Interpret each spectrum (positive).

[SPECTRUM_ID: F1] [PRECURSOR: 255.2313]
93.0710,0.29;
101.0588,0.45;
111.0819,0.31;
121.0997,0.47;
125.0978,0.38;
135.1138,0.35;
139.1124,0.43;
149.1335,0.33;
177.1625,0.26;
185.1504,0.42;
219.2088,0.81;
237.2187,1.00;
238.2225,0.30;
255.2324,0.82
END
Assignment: Composition C16H31O2+; not identified further. A better scan would help confirm this. Observed at 5.9 min.

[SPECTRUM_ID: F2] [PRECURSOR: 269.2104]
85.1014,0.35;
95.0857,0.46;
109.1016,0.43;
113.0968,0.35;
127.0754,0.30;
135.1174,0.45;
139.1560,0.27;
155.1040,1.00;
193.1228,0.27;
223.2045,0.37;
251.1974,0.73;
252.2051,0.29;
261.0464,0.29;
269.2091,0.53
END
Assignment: Ion formula probably C16H29O3+. Some main peaks are unassigned, so the spectrum may be mixed. Observed at 5.9 min.

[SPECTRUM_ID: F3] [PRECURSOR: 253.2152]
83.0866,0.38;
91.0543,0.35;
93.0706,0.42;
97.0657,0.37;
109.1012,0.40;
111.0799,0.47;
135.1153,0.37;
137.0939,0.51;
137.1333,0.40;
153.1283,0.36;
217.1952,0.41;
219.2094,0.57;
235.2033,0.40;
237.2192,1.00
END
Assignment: Ion formula probably C16H29O2+. Observed at 6.0 min.

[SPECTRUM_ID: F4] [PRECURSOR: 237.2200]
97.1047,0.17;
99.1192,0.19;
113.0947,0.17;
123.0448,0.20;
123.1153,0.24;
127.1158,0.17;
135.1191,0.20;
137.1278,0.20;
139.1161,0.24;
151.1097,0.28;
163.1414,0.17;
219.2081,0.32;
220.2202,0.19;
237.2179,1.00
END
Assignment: Precursor loses H2O to 219.2081. No confident formula. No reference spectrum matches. Observed at 6.0 min.

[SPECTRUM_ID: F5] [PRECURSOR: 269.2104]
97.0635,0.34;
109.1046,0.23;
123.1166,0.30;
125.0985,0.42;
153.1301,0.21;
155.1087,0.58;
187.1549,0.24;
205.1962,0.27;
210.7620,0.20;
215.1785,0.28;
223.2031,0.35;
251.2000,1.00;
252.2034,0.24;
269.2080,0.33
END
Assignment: Ion formula probably C16H29O3+. Some main peaks are unassigned, so the spectrum may be mixed. Observed at 6.0 min.

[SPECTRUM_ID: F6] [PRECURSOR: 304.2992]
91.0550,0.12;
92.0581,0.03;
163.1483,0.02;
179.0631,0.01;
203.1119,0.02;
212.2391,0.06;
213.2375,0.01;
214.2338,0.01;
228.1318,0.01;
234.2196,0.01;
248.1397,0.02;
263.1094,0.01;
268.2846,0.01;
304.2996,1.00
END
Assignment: Composition C21H38N+; not identified further. Observed at 6.0 min.

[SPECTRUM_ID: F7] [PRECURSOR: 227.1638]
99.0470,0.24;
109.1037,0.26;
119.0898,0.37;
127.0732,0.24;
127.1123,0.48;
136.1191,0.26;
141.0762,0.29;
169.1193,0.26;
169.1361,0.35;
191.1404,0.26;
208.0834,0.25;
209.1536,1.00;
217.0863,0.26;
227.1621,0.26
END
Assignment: Composition C13H23O3+; not identified further. Some main peaks are unassigned, so the spectrum may be mixed. Observed at 6.0 min.

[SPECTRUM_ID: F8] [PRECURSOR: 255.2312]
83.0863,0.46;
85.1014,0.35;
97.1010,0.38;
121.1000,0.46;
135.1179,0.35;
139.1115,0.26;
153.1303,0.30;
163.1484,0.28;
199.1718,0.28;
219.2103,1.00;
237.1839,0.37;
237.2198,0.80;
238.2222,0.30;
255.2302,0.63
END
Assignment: Composition C16H31O2+; not identified further. Observed at 6.0 min.

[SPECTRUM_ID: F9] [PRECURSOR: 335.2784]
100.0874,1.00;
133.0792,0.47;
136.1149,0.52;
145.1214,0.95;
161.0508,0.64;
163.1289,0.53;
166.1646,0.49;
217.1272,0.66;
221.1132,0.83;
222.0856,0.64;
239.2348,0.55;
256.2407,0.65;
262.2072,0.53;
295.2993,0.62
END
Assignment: Composition C18H39O5+; not identified further. A better scan would help confirm this. Some main peaks are unassigned, so the spectrum may be mixed. Observed at 6.0 min.

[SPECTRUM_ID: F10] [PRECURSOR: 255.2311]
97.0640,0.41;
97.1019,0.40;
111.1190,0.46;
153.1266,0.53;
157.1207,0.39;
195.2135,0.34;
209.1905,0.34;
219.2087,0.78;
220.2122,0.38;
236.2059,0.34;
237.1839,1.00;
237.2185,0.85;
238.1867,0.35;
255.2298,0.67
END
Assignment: Composition C16H31O2+; not identified further. Some main peaks are unassigned, so the spectrum may be mixed. Observed at 6.0 min.

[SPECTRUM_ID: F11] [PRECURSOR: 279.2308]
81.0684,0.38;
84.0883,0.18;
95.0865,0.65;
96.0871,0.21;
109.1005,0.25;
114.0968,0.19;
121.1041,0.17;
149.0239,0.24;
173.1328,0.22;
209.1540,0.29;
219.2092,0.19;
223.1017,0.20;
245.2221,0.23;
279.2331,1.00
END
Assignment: Ion formula probably C18H31O2+. Some main peaks are unassigned, so the spectrum may be mixed. Observed at 6.0 min.

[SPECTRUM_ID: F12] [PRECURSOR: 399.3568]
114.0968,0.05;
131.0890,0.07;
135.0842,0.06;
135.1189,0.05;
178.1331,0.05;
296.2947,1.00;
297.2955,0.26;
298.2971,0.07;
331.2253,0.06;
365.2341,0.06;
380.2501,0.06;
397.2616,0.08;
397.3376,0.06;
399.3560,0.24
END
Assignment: Ion C23H47N2O3+, likely [M+H]+ of C23H46N2O3; structure open. Observed at 6.1 min.
Fragment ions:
296.2947 = C19H38NO+ loss of C4H9NO2
399.3560 = C23H47N2O3+ (precursor)
Candidates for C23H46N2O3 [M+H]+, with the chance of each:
pendecamaine, CCCCCCCCCCCCCCCC(=O)NCCC[N+](C)(C)CC(=O)[O-] (0.50)
something else (0.50)

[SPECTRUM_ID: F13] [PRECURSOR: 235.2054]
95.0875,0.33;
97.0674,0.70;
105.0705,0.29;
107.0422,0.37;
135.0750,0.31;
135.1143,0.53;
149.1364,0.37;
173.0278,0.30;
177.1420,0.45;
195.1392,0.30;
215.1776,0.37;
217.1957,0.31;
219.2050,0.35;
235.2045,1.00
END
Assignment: Ion formula probably C16H27O+. Some main peaks are unassigned, so the spectrum may be mixed. Observed at 6.1 min.

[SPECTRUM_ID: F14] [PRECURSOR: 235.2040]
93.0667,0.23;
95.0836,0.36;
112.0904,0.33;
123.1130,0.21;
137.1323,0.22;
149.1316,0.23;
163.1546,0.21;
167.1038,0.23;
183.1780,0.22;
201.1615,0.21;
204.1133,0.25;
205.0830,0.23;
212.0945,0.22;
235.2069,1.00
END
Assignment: Ion formula probably C16H27O+. A better scan would help confirm this. Some main peaks are unassigned, so the spectrum may be mixed. Observed at 6.1 min.

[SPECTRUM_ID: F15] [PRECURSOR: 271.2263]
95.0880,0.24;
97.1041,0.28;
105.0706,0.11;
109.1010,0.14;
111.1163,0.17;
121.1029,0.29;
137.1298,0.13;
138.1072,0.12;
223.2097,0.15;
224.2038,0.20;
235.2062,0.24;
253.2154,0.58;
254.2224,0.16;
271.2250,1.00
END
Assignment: Composition C16H31O3+; not identified further. Observed at 6.1 min.

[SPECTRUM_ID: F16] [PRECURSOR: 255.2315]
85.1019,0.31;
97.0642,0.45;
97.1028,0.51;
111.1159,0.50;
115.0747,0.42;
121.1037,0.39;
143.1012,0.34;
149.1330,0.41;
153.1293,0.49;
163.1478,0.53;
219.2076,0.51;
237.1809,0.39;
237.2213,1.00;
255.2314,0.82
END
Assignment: Composition C16H31O2+; not identified further. Some main peaks are unassigned, so the spectrum may be mixed. Observed at 6.1 min.

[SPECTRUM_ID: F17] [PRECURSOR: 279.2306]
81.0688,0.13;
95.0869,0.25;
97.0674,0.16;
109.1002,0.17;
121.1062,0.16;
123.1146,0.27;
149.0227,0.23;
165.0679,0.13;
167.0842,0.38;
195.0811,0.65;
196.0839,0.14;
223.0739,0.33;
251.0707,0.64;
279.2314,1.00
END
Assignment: Ion formula probably C18H31O2+. A better scan would help confirm this. Some main peaks are unassigned, so the spectrum may be mixed. Observed at 6.1 min.

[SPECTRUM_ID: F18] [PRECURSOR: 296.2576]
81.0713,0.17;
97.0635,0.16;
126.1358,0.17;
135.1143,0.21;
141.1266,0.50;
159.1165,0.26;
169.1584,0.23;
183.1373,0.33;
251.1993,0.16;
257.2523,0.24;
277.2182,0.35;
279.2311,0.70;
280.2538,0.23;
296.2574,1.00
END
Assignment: Ion formula probably C18H34NO2+. Observed at 6.1 min.

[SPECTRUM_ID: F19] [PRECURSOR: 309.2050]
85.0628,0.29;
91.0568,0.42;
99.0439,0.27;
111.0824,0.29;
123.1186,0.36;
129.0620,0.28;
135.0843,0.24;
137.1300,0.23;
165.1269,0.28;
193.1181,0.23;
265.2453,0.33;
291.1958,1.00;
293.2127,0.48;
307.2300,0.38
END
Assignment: Composition C18H29O4+; not identified further. A better scan would help confirm this. Some main peaks are unassigned, so the spectrum may be mixed. Observed at 6.1 min.

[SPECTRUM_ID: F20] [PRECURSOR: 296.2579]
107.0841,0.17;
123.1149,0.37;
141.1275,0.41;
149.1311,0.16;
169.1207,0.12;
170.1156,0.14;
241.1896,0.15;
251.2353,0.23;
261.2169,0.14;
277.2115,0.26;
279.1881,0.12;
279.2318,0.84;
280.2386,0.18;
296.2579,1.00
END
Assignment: Composition C18H34NO2+; not identified further. Observed at 6.1 min.

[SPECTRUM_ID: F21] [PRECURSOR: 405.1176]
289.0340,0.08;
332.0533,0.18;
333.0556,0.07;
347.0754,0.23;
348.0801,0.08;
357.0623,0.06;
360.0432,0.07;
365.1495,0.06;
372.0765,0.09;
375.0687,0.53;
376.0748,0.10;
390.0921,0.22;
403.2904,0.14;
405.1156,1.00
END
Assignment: Ion C20H21O9+, likely [M+H]+ of C20H20O9; structure open. Observed at 6.1 min.
Fragment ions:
289.0340 = C14H9O7+ loss of C6H12O2
332.0533 = C16H12O8+•
347.0754 = C17H15O8+ loss of C3H6O
357.0623 = C18H13O8+ loss of C2H8O
375.0687 = C18H15O9+ loss of C2H6
390.0921 = C19H18O9+•
405.1156 = C20H21O9+ (precursor)
Candidates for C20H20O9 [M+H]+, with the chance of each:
5,4'-Dihydroxy-3,6,7,8,3'-pentamethoxyflavone, COc1cc(-c2oc3c(OC)c(OC)c(OC)c(O)c3c(=O)c2OC)ccc1O (0.13)
COc1ccc(-c2oc3c(OC)c(OC)c(O)c(O)c3c(=O)c2OC)cc1OC (0.08)
5,3'-dihydroxy-3,6,7,8,4'-pentamethoxyflavone, COc1ccc(-c2oc3c(OC)c(OC)c(OC)c(O)c3c(=O)c2OC)cc1O (0.04)
3,5-dihydroxy-6,7,8,3',4'-pentamethoxyflavone, COc1ccc(-c2oc3c(OC)c(OC)c(OC)c(O)c3c(=O)c2O)cc1OC (0.04)
something else (0.71)

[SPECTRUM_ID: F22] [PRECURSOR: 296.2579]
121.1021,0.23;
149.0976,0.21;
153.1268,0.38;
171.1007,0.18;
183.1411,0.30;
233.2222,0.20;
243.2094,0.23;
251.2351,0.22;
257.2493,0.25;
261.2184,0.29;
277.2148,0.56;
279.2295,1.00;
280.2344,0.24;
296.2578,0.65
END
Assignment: Ion formula probably C18H34NO2+. Observed at 6.1 min.

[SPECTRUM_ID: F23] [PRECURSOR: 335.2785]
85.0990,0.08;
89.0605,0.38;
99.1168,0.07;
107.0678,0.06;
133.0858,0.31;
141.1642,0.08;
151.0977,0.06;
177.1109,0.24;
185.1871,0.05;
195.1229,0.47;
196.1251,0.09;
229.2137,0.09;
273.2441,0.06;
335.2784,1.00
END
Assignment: Tentatively 2-[2-[2-(2-decoxyethoxy)ethoxy]ethoxy]ethanol, CCCCCCCCCCOCCOCCOCCOCCO or a related isomer (C18H38O5, [M+H]+). Likely class: Organooxygen compounds. Observed at 6.2 min.
Fragment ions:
99.1168 = C7H15+
141.1642 = C10H21+ loss of C8H18O5
195.1229 = C8H19O5+ loss of C10H20
273.2441 = C16H33O3+ loss of C2H6O2
335.2784 = C18H39O5+ (precursor)
Candidates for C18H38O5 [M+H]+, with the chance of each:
2-[2-[2-(2-decoxyethoxy)ethoxy]ethoxy]ethanol, CCCCCCCCCCOCCOCCOCCOCCO (0.52)
2-[2-[2-[2-(3-methylnonoxy)ethoxy]ethoxy]ethoxy]ethanol, CCCCCCC(C)CCOCCOCCOCCOCCO (0.06)
2-[2-[2-[2-(2-methylnonoxy)ethoxy]ethoxy]ethoxy]ethanol, CCCCCCCC(C)COCCOCCOCCOCCO (0.03)
something else (0.39)

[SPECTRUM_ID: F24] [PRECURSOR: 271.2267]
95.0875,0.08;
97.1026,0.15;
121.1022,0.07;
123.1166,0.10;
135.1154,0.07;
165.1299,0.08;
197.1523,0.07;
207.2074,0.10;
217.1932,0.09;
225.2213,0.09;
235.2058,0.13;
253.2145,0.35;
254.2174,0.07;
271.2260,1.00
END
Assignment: Composition C16H31O3+; not identified further. Observed at 6.2 min.

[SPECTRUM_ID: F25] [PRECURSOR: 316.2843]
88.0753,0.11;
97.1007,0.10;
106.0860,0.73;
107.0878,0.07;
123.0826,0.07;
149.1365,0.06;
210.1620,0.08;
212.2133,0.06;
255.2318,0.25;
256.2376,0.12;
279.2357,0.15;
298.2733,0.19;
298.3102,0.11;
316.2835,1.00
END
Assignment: Ion C18H38NO3+, likely [M+H]+ of C18H37NO3; structure open. Observed at 6.2 min.
Fragment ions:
88.0753 = C4H10NO+
97.1007 = C7H13+
106.0860 = C4H12NO2+
255.2318 = C16H31O2+ loss of C2H7NO
298.2733 = C18H36NO2+ loss of H2O
316.2835 = C18H38NO3+ (precursor)
Candidates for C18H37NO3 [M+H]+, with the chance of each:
N,N-bis(2-hydroxyethyl)tetradecanamide, CCCCCCCCCCCCCC(=O)N(CCO)CCO (0.38)
something else (0.62)

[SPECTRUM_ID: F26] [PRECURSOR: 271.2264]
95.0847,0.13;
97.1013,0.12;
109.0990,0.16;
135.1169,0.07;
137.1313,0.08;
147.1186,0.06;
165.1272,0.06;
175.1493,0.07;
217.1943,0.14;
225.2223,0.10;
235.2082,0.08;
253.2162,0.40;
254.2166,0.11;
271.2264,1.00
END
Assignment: Composition C16H31O3+; not identified further. Observed at 6.2 min.

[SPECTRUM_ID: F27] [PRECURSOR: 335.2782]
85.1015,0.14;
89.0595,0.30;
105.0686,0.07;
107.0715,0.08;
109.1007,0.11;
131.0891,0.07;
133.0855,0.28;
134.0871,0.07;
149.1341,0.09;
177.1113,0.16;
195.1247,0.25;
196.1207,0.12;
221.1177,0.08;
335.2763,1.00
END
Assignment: Fragments with one fitting formula: 109.1007 C8H13+, 89.0595 C4H9O2+, 85.1015 C6H13+. Commonly read as 89.0595 (polyethylene glycol unit), though other structures fit. No confident formula. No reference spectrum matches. Observed at 6.2 min.

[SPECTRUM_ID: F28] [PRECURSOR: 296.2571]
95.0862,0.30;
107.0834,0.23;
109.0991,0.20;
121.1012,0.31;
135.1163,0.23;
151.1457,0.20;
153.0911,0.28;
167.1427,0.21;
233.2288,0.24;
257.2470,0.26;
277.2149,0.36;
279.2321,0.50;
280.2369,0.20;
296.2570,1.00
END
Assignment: Ion formula probably C18H34NO2+. Observed at 6.2 min.

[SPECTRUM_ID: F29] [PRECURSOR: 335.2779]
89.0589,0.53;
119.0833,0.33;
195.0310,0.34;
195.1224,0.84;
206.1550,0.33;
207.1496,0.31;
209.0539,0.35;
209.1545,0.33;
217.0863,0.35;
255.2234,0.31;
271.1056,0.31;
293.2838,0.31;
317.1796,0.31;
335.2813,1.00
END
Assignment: Composition C18H39O5+; not identified further. A better scan would help confirm this. Some main peaks are unassigned, so the spectrum may be mixed. Observed at 6.2 min.

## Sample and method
Source: Homo sapiens
Instrument: maXis
Material: skin of right hand
Project: Amazon urbanization skin and environmental samples
MassIVE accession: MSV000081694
